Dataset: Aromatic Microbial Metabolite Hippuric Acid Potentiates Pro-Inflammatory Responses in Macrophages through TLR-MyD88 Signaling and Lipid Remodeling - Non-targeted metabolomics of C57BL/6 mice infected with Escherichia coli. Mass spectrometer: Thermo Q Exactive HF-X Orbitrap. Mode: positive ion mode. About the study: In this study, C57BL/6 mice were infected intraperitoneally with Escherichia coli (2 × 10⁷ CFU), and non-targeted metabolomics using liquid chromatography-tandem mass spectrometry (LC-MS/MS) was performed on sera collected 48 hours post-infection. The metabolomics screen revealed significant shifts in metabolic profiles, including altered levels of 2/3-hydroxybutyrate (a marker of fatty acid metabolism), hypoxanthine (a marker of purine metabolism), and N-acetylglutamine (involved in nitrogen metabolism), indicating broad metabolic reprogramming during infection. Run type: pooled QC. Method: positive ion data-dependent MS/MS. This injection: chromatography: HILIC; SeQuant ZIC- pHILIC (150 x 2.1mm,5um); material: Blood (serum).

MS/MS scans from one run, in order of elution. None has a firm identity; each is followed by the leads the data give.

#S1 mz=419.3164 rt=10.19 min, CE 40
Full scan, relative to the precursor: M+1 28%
strong (>30%): 71.0858 [C5H11+] 85.1016 [C6H13+] 149.0238 [C8H5O3+] 320.8673
medium (5-30%): 57.0701 [C4H9+] 98.9841 338.8445 338.8892
-> Ion C26H43O4+, likely [M+H]+ of C26H42O4; structure open. Class: Benzene and substituted derivatives.
Ranked candidates for C26H42O4 [M+H]+: Diisononyl phthalate, CC(C)CCCCCCOC(=O)c1ccccc1C(=O)OCCCCCCC(C)C: 30% | Bis(3,5,5-trimethylhexyl) phthalate, CC(CCOC(=O)c1ccccc1C(=O)OCCC(C)CC(C)(C)C)CC(C)(C)C: 5% | bis(2,4-dimethylheptyl) benzene-1,2-dicarboxylate, CCCC(C)CC(C)COC(=O)c1ccccc1C(=O)OCC(C)CC(C)CCC: 3% | none of these: 62%

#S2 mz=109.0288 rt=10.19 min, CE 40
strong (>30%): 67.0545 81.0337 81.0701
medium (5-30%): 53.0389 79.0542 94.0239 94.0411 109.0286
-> Ion formula C6H5O2+; adduct and structure open. The spectrum may be mixed.

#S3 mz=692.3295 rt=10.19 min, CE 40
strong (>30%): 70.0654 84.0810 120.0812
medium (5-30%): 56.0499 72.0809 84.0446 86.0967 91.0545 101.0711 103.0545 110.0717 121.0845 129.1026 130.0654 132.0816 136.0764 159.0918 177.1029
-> By mass alone: 159.0918 C10H11N2+, 136.0764 C8H10NO+, 132.0816 C9H10N+, 130.0654 C9H8N+, 129.1026 C6H13N2O+, 120.0812 C8H10N+, 110.0717 C5H8N3+, 103.0545 C8H7+, 101.0711 C4H9N2O+, 91.0545 C7H7+, 86.0967 C5H12N+, 84.0810 C5H10N+, 84.0446 C4H6NO+, 72.0809 C4H10N+, 70.0654 C4H8N+, 56.0499 C3H6N+. No confident formula. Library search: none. The spectrum may be mixed.

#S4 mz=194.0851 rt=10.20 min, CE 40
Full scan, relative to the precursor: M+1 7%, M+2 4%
strong (>30%): 89.0600 [C4H9O2+ (loss of C3H7NOS)]
medium (5-30%): 72.0809 [C4H10N+ (loss of C3H6O3S)] 73.0843 107.0706 [C4H11O3+ (loss of C3H5NS)] 123.0114 [C3H7O3S+ (loss of C4H9N)] 124.0149 133.0863 [C6H13O3+ (loss of CH3NS)] 136.0480 149.0236 163.0759
weak (<5%): 71.0733 72.0766 93.0699 108.0522 135.0445 148.0845 151.0971 163.0398
-> Best ion formula, uncertain: C7H16NO3S+.

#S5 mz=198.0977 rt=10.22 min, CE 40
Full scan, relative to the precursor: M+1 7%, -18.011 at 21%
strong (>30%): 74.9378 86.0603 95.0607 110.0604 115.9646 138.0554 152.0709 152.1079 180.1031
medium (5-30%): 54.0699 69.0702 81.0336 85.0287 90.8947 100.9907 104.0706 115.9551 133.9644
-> Best ion formula, uncertain: C6H16NO6+. Another ion of the same compound would help confirm this.

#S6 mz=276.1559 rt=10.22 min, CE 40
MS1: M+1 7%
strong (>30%): 84.0810 [C5H10N+ (loss of C6H12N2O5)] 130.0866 [C6H12NO2+ (loss of C5H10N2O3)] 147.1131 [C6H15N2O2+ (loss of C5H7NO3)] 234.1857 276.1556 [precursor]
medium (5-30%): 57.0703 [C4H9+] 84.0447 [C4H6NO+ (loss of C7H16N2O4)] 130.0502 [C5H8NO3+ (loss of C6H14N2O2)] 161.0964 167.1182 [C9H15N2O+ (loss of C2H7NO4)] 177.1279 178.1233 213.1238 [C10H17N2O3+ (loss of CH5NO2)] 217.1591 233.1905 259.1299 [C11H19N2O5+ (loss of NH3)]
weak (<5%): 220.1342 258.1444
-> Likely NC(CCCCNC(=O)CCC(N)C(=O)O)C(=O)O or a close isomer (C11H21N3O5, [M+H]+).
Ranked candidates for C11H21N3O5 [M+H]+: gamma-Glutamyllysine, NCCCCC(NC(=O)CCC(N)C(=O)O)C(=O)O: 30% | NC(CCCCNC(=O)CCC(N)C(=O)O)C(=O)O: 18% | none of these: 52%

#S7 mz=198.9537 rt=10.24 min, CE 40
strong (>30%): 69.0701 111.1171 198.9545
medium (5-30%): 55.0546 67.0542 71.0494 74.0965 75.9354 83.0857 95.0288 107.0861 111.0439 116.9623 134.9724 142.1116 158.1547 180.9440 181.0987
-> Ion formula CH6NaO6P2+; adduct and structure open. Another ion of the same compound would help confirm this. Some main peaks are unassigned, so the spectrum may be mixed. The spectrum may be mixed.

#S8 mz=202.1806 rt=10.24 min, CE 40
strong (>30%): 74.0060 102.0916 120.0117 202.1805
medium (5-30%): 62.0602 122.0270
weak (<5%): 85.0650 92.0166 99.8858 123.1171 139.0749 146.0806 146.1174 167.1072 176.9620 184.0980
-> Ion formula C11H24NO2+; adduct and structure open. The spectrum may be mixed.

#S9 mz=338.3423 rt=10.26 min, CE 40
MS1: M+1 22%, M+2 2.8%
strong (>30%): 69.0701 [C5H9+] 321.3163 [C22H41O+ (loss of NH3)] 338.3425 [precursor]
medium (5-30%): 55.0548 [C4H7+] 57.0702 [C4H9+] 71.0858 [C5H11+] 81.0701 [C6H9+] 83.0857 [C6H11+] 93.0701 [C7H9+] 95.0857 [C7H11+] 97.0649 [C6H9O+] 97.1014 [C7H13+] 103.0389 109.1014 [C8H13+] 111.1169 [C8H15+] 121.1013 [C9H13+] 135.1177 [C10H15+] 303.3067
-> Ion C22H44NO+, likely [M+H]+ of C22H43NO; structure open.

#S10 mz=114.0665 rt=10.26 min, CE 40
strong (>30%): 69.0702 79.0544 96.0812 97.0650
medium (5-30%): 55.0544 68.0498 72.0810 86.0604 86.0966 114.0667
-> Ion formula C4H8N3O+; adduct and structure open. Another ion of the same compound would help confirm this. The spectrum may be mixed.

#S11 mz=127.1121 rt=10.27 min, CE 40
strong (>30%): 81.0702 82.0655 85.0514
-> Ion formula C8H15O+; adduct and structure open. The spectrum may be mixed.

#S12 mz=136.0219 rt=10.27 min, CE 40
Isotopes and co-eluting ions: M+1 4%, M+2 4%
strong (>30%): 136.0219 [precursor]
medium (5-30%): 109.0112 [C6H5S+ (loss of HCN)]
weak (<5%): 65.9313
-> Ion formula C7H6NS+; adduct and structure open. This scan alone may not settle the call.

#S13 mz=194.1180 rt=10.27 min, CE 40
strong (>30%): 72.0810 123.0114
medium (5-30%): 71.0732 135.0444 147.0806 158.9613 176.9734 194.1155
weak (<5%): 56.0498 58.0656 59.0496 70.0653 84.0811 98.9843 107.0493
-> By mass alone: 72.0810 C4H10N+. No confident formula. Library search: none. The spectrum may be mixed.

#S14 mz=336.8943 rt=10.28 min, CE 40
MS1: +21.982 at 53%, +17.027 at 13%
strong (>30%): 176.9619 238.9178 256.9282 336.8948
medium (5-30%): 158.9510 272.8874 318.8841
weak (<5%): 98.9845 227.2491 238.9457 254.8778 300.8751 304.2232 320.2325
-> Reads as inorganic or metal-containing ion.

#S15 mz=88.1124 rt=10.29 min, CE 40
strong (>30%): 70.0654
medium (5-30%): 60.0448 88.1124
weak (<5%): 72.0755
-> Best ion formula, uncertain: C5H14N+. The spectrum may be mixed.

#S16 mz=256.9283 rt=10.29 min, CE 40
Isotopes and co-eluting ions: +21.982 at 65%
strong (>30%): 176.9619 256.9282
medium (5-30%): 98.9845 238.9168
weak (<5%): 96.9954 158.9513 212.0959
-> Reads as inorganic or metal-containing ion.

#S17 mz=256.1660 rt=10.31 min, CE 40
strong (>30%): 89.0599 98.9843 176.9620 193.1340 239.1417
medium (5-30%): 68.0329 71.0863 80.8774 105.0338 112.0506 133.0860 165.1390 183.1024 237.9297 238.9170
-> Best ion formula, uncertain: C12H22N3O3+. This spectrum alone may not be enough to confirm it. The spectrum may be mixed.

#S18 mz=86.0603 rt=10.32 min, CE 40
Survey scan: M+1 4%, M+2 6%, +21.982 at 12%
strong (>30%): 86.0602 [precursor]
weak (<5%): 51.0596 55.0179 [C3H3O+ (loss of CH5N)] 58.0653 [C3H8N+ (loss of CO)] 69.0338 [C4H5O+ (loss of NH3)]
-> Ion formula C4H8NO+; adduct and structure open.
Ranked candidates: gamma-Aminobutyric acid, NCCCC(=O)O as [M+H-H2O]+: 30% | 3-methyl-2H-oxet-2-amine, CC1=COC1N as [M+H]+: 10% | 3-methylazetidin-2-one, CC1CNC1=O as [M+H]+: 8% | none of these: 52%

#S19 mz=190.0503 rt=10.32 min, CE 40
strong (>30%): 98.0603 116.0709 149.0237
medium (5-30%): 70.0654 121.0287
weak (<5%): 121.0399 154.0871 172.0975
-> Best ion formula, uncertain: C10H8NO3+. The spectrum may be mixed.

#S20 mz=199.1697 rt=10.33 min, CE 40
strong (>30%): 69.0701 [C5H9+ (loss of C7H14O2)] 111.1171 [C8H15+ (loss of C4H8O2)]
medium (5-30%): 55.0546 [C4H7+ (loss of C8H16O2)] 67.0540 [C5H7+ (loss of C7H16O2)] 71.0492 [C4H7O+ (loss of C8H16O)] 74.0964 81.0701 [C6H9+ (loss of C6H14O2)] 83.0855 [C6H11+ (loss of C6H12O2)] 107.0860 [C8H11+ (loss of C4H12O2)] 111.0439 116.9619 125.1063 134.9728 135.0810 158.1542 180.9429 199.1680 [precursor]
weak (<5%): 109.1012 [C8H13+ (loss of C4H10O2)]
-> Ion C12H23O2+, likely [M+H]+ of C12H22O2; structure open. The spectrum may be mixed.

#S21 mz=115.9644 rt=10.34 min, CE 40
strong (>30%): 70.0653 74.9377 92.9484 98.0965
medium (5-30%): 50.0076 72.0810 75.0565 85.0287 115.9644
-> No confident formula. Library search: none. The spectrum may be mixed.

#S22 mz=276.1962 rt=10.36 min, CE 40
strong (>30%): 84.0810 [C5H10N+ (loss of C12H16O2)] 130.0866 [C6H12NO2+ (loss of C11H14)] 147.1131 234.1857 [C15H24NO+ (loss of C2H2O)]
medium (5-30%): 57.0703 [C4H9+] 84.0446 [C4H6NO+ (loss of C13H20O)] 130.0503 167.1184 213.1239 233.1909 [C16H25O+ (loss of HNCO)] 259.1296 276.1966 [precursor]
weak (<5%): 129.1028 161.0961 177.1282 178.1232 217.1589 258.1458
-> Best ion formula, uncertain: C17H26NO2+. This scan alone may not settle the call. The spectrum may be mixed.

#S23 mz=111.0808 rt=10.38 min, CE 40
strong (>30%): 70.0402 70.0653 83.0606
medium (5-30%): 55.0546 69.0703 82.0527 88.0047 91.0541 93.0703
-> By mass alone: 93.0703 C7H9+, 83.0606 C4H7N2+, 70.0653 C4H8N+, 70.0402 C2H4N3+, 69.0703 C5H9+, 55.0546 C4H7+. No confident formula. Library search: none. The spectrum may be mixed.

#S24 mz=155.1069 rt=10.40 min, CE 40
strong (>30%): 67.0544 [C5H7+ (loss of C4H8O2)] 109.1014 [C8H13+ (loss of CH2O2)] 110.0716
medium (5-30%): 55.0546 [C4H7+ (loss of C5H8O2)] 69.0699 [C5H9+ (loss of C4H6O2)] 81.0700 [C6H9+ (loss of C3H6O2)] 83.0493 [C5H7O+ (loss of C4H8O)] 93.0700 [C7H9+ (loss of C2H6O2)] 95.0857 [C7H11+ (loss of C2H4O2)] 98.9843 99.0441 [C5H7O2+ (loss of C4H8)] 111.0445 [C6H7O2+ (loss of C3H8)] 113.0599 [C6H9O2+ (loss of C3H6)] 114.0918 127.0757 [C7H11O2+ (loss of C2H4)] 137.0962 [C9H13O+ (loss of H2O)] 137.1076 155.1063 [precursor]
-> Ion C9H15O2+, likely [M+H]+ of C9H14O2; structure open. The spectrum may be mixed.
Ranked candidates for C9H14O2 [M+H]+: 5-pentyl-3H-furan-2-one, CCCCCC1=CCC(=O)O1: 6% | none of these: 94%

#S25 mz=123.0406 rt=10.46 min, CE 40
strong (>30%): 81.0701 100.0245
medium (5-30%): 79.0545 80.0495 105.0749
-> No confident formula. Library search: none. The spectrum may be mixed.
